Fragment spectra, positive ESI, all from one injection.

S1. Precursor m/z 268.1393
**+++ (over 33%)** 89.0604 [C4H9O2+], 98.0971, 107.0497 [C7H7O+], 251.1395
**++ (8 to 33%)** 71.0499 [C4H7O+], 85.0291 [C4H5O2+], 87.0447 [C4H7O2+], 122.0606, 136.0624, 145.0500 [C6H9O4+], 148.1122, 192.1024
**+ (up to 8%)** 70.0659, 146.0969
Annotation: Tentative composition C10H22NO7+. Confidence 0.84. Retention time: 1.0 min.

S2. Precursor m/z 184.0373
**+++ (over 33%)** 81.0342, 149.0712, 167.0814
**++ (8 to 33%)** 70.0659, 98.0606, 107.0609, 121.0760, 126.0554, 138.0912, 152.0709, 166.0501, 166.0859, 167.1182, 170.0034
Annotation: By mass alone: 107.0609 C6H7N2+, 81.0342 C5H5O+, 70.0659 C4H8N+. Retention time: 1.0 min.

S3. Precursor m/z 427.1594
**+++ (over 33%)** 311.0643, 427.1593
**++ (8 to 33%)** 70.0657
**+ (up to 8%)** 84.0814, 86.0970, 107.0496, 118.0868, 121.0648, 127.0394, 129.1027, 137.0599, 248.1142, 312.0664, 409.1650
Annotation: By mass alone: 127.0394 C6H7O3+, 107.0496 C7H7O+, 86.0970 C5H12N+, 84.0814 C5H10N+, 70.0657 C4H8N+. Retention time: 1.0 min.

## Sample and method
Species: Cyrtopodium glutiniferum
MS platform: Q Exactive Plus
Study design: Extracts of the orchid Cyrtopodium glutiniferum from the Brazilian Atlantic Forest were profiled by LC-MS for bioprospecting of potentially therapeutic compounds. Runs come from two sample groups, each with three samples injected in triplicate.
Preparation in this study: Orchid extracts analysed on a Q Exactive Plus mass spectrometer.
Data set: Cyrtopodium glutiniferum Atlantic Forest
